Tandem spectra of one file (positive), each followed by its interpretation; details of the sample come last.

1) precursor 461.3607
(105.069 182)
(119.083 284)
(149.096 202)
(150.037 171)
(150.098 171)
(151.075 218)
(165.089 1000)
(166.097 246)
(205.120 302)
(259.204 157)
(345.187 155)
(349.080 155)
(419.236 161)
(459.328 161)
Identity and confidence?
Best ion formula, uncertain: C29H49O4+. Some main peaks are unassigned, so the spectrum may be mixed. Retention time: 573 s.

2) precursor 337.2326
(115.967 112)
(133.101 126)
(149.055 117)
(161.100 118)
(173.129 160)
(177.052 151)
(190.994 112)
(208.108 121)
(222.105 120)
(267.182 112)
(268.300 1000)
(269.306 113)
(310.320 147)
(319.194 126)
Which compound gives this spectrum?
Best ion formula, uncertain: C18H34NaO4+. Another ion of the same compound would help confirm this. Some main peaks are unassigned, so the spectrum may be mixed. Retention time: 588 s.

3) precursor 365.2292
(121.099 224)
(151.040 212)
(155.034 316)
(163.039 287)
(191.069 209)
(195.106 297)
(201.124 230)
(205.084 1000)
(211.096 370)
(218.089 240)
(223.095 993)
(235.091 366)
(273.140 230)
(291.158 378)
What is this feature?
Best ion formula, uncertain: C21H33O5+. A better scan would help confirm this. Some main peaks are unassigned, so the spectrum may be mixed. Retention time: 598 s.

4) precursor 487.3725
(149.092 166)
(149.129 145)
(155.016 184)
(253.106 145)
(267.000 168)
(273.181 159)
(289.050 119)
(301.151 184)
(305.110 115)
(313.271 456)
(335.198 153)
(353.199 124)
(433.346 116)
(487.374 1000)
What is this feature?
Small ions: 149.092 C5H13N2O3+. Retention time: 609 s.

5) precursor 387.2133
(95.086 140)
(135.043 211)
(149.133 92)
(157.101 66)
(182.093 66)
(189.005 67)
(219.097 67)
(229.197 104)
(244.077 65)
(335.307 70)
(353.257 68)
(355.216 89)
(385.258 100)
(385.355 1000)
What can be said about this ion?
Small ions: 157.101 C12H13+, 149.133 C11H17+, 95.086 C7H11+. Retention time: 660 s.

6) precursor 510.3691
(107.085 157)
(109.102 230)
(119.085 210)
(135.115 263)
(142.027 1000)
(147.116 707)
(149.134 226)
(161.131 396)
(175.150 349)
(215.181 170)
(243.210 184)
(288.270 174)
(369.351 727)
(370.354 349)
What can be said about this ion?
[M+H]+ of C29H52NO4P; best candidate, uncertain: CC(C)CCCC(C)C1CCC2C3CC=C4CC(OP(=O)(O)OCCN)CCC4(C)C3CCC12C. Estimated probability 0.55. Retention time: 660 s.
Possible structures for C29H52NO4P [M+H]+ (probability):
  CC(C)CCCC(C)C1CCC2C3CC=C4CC(OP(=O)(O)OCCN)CCC4(C)C3CCC12C, p=0.55
  CC(C)CCCC(C)C1CCC2C3CC=C4CC(NCCOP(=O)(O)O)CCC4(C)C3CCC12C (in silico), p=0.04
  none of these, p=0.41
Peak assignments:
  107.085 C8H11+
  109.102 C8H13+
  119.085 C9H11+
  142.027 C2H9NO4P+
  147.116 C11H15+
  149.134 C11H17+
  243.210 C18H27+
  288.270 C20H34N+
  369.351 C27H45+ (C2H8NO4P lost)

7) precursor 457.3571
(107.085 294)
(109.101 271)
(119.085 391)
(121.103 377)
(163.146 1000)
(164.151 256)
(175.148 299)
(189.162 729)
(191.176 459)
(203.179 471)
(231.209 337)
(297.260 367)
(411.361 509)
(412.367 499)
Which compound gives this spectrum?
Small ions: 109.101 C8H13+, 107.085 C8H11+. Retention time: 697 s.

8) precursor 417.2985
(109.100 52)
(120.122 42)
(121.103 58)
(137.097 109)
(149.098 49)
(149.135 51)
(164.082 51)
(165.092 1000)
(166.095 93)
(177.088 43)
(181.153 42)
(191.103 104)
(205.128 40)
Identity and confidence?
Ion C26H41O4+, likely [M+H]+ of C26H40O4; structure open. Estimated probability 0.78. Retention time: 699 s.
Peak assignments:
  137.097 C9H13O+
  165.092 C10H13O2+

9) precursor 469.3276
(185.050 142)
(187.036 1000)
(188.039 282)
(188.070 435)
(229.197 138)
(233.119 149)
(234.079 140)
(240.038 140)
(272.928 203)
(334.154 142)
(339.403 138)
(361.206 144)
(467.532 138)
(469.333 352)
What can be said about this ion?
Not annotated. Retention time: 740 s.

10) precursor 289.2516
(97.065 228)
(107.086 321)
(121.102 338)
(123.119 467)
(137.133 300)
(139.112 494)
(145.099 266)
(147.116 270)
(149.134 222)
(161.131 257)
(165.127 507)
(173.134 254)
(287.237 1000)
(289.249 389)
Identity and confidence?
The ion is C20H33O+. Retention time: 761 s.

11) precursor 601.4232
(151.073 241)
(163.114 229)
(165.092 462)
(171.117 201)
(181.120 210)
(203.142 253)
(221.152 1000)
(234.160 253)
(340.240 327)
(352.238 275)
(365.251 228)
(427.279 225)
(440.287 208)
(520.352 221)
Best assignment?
Best ion formula, uncertain: C40H57O4+. The call may need more than this one scan. Retention time: 774 s.

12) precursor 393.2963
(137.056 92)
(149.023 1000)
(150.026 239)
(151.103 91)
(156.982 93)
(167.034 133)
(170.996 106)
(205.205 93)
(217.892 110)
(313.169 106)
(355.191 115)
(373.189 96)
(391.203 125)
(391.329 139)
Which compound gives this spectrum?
Best ion formula, uncertain: C22H42NaO4+. A better scan would help confirm this. Retention time: 813 s.

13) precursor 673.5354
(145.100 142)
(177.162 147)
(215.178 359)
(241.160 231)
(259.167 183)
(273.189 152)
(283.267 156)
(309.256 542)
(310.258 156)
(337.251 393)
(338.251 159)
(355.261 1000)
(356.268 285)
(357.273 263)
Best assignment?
The ion is C42H73O6+. A better scan would help confirm this. Retention time: 835 s.

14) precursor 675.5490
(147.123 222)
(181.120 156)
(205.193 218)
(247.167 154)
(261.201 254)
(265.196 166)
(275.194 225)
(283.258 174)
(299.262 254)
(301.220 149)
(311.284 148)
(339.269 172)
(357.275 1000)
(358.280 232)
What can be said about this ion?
Small ions: 147.123 C5H15N4O+. Retention time: 854 s.

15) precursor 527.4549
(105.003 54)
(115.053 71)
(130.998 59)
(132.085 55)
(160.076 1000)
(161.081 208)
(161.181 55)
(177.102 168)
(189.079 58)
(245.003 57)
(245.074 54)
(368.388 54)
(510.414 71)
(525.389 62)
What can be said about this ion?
Tentatively N-lignoceroyl-5-hydroxytryptamide, CCCCCCCCCCCCCCCCCCCCCCCC(=O)NCCc1c[nH]c2ccc(O)cc12 or a related isomer (C34H58N2O2, [M+H]+). Estimated probability 0.54. Retention time: 860 s.
Possible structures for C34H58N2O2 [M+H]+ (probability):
  N-lignoceroyl-5-hydroxytryptamide, CCCCCCCCCCCCCCCCCCCCCCCC(=O)NCCc1c[nH]c2ccc(O)cc12, p=0.54
  none of these, p=0.46
Peak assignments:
  160.076 C10H10NO+
  177.102 C10H13N2O+
  368.388 C24H50NO+ (C10H9NO lost)

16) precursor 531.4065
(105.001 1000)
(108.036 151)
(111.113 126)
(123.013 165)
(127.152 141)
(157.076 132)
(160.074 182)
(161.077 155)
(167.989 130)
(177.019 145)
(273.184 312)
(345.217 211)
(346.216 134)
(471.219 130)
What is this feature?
Best ion formula, uncertain: C30H59O5S+. Some main peaks are unassigned, so the spectrum may be mixed. Retention time: 862 s.

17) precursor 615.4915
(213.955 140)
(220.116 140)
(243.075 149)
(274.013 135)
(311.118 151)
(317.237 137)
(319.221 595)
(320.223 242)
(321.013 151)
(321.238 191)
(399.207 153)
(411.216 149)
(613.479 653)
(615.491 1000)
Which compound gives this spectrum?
Candidate ion formulas, none certain: C34H67N2O7+ 0.17. Retention time: 889 s.

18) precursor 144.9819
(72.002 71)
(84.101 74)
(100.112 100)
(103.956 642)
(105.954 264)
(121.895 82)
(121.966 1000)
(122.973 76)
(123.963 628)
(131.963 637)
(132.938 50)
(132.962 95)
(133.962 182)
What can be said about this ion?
Likely inorganic or metal-containing ion. Estimated probability 0.80. Retention time: 969 s.

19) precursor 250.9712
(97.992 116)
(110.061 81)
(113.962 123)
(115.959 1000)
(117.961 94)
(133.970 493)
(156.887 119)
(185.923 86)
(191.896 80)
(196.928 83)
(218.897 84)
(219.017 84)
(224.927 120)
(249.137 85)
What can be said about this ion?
Likely inorganic or metal-containing ion. Estimated probability 0.65. Retention time: 1015 s.

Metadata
Sample origin: Homo sapiens
Acquired on: maXis
Study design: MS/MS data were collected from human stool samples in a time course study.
This injection: method: maXis instrument, MS/MS; material: stool
Title: Human Stool Study from Human Stool
Tags: Human, Time Course, Stool
